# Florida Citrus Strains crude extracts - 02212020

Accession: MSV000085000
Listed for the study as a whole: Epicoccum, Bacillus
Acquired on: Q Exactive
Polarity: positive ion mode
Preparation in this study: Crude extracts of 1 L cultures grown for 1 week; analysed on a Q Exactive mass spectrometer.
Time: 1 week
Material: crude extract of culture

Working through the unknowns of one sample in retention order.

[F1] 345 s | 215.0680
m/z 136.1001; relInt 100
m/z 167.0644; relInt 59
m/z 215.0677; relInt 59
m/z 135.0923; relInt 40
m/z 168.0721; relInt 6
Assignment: Ion C9H15N2S2+, likely [M+H]+ of C9H14N2S2; structure open. (p = 0.84).
Candidates for C9H14N2S2 [M+H]+, with the chance of each: 11% 2-[2-(disulfanyl)ethyl]-5-propan-2-ylpyrazine, CC(C)c1cnc(CCSS)cn1; 89% something else
Assigned peaks: 215.0677: C9H15N2S2+ (precursor); 167.0644: C8H11N2S+ loss of CH4S; 136.1001: C8H12N2+•; 135.0923: C8H11N2+ loss of CH4S2

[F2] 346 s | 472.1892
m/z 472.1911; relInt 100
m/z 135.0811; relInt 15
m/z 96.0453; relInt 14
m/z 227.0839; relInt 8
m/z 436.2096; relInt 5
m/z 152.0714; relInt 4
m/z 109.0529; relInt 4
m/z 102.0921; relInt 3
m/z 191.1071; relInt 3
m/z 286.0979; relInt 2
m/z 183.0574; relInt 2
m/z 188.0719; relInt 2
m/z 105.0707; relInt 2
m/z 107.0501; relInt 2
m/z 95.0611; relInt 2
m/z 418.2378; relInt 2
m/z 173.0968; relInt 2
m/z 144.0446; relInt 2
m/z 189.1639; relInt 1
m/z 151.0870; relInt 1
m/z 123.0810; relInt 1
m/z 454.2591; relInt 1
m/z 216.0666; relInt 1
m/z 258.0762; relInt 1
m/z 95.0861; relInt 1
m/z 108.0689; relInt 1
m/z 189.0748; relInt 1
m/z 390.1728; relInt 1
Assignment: Tentative composition C26H31ClNO5+. (p = 0.58).
Assigned peaks: 472.1911: C26H31ClNO5+ (precursor); 390.1728: C24H24NO4+ loss of C2H7ClO; 286.0979: C14H19ClO4+•; 227.0839: C12H16ClO2+; 216.0666: C12H10NO3+; 191.1071: C12H15O2+; 189.1639: C14H21+; 188.0719: C11H10NO2+; 183.0574: C10H12ClO+; 173.0968: C12H13O+; 152.0714: C8H10NO2+; 144.0446: C9H6NO+; 135.0811: C9H11O+; 123.0810: C8H11O+; 109.0529: C6H7NO+•; 107.0501: C7H7O+; 105.0707: C8H9+; 102.0921: C5H12NO+; 96.0453: C5H6NO+; 95.0861: C7H11+

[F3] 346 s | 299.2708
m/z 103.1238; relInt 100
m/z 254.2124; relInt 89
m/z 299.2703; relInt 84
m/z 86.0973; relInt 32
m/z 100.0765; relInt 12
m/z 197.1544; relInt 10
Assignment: [M+H]+ of C17H34N2O2, probably CCCC1(CC(=O)NCCCN(C)C)CCOC(C)(C)C1. (p = 0.70).
Candidates for C17H34N2O2 [M+H]+, with the chance of each: 70% CCCC1(CC(=O)NCCCN(C)C)CCOC(C)(C)C1; 30% something else
Assigned peaks: 299.2703: C17H35N2O2+ (precursor); 254.2124: C15H28NO2+ loss of C2H7N; 197.1544: C12H21O2+; 103.1238: C5H15N2+; 100.0765: C5H10NO+; 86.0973: C5H12N+

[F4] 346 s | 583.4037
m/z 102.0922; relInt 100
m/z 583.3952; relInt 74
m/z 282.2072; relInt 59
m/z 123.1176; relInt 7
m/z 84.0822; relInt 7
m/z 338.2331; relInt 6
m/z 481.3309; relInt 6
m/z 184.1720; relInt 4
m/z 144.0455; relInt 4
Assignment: Small ions: 123.1176 C9H15+, 102.0922 C5H12NO+.

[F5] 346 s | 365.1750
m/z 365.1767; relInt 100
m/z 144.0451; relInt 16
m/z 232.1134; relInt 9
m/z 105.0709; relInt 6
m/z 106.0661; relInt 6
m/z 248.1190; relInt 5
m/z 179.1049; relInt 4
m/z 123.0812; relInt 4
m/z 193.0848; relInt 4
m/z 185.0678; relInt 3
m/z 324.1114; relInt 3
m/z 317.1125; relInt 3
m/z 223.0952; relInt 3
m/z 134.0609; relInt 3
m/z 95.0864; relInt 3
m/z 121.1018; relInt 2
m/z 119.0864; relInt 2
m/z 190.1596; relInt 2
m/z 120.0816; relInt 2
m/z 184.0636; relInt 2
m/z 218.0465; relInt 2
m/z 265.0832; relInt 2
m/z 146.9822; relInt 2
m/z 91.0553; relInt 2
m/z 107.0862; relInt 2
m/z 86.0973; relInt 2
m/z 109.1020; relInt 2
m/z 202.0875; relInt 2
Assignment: Small ions: 123.0812 C8H11O+, 121.1018 C9H13+, 120.0816 C8H10N+, 119.0864 C9H11+, 109.1020 C8H13+, 107.0862 C8H11+, 106.0661 C7H8N+, 105.0709 C8H9+, 95.0864 C7H11+, 91.0553 C7H7+, 86.0973 C5H12N+.

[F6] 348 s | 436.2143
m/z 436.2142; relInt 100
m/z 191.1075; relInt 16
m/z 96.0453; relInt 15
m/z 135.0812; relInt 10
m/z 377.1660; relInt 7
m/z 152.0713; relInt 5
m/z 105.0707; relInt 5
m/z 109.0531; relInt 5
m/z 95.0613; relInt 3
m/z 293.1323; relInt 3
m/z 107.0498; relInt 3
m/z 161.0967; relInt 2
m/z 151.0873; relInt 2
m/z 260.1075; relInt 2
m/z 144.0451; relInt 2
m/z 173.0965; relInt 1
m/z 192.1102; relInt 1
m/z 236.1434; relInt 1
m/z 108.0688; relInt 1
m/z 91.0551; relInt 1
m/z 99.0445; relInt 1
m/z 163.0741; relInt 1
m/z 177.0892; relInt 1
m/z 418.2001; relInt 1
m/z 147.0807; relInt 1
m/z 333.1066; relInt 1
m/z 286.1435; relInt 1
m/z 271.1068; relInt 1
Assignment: Tentative composition C26H30NO5+. (p = 0.63).
Assigned peaks: 436.2142: C26H30NO5+ (precursor); 260.1075: C18H14NO+; 191.1075: C12H15O2+; 173.0965: C12H13O+; 161.0967: C11H13O+; 152.0713: C8H10NO2+; 147.0807: C10H11O+; 144.0451: C9H6NO+; 135.0812: C9H11O+; 109.0531: C6H7NO+•; 107.0498: C7H7O+; 105.0707: C8H9+; 99.0445: C5H7O2+; 96.0453: C5H6NO+; 91.0551: C7H7+

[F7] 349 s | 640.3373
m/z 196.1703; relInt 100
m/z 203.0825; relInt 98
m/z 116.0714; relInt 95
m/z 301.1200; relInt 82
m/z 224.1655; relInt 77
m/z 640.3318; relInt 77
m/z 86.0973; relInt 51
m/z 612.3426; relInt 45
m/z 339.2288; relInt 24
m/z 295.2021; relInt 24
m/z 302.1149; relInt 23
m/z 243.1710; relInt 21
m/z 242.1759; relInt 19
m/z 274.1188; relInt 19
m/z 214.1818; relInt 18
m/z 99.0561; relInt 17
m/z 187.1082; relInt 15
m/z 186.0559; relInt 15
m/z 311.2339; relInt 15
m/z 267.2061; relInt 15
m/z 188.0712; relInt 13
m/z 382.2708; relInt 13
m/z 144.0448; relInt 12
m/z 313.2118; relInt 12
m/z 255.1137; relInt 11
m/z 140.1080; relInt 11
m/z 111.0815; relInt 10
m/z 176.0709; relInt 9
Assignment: Losses from the precursor: CO to 612.3426. Small ions: 140.1080 C8H14NO+, 116.0714 C5H10NO2+, 111.0815 C7H11O+, 99.0561 C4H7N2O+, 86.0973 C5H12N+. Possible markers: 86.0973 (leucine or isoleucine immonium).

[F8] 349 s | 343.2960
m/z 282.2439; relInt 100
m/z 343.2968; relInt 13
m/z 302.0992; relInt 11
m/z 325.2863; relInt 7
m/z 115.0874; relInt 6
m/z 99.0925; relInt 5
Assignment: Tentative composition C19H39N2O3+. (p = 0.75).
Assigned peaks: 343.2968: C19H39N2O3+ (precursor); 325.2863: C19H37N2O2+ loss of H2O; 282.2439: C17H32NO2+ loss of C2H7NO; 115.0874: C5H11N2O+; 99.0925: C5H11N2+
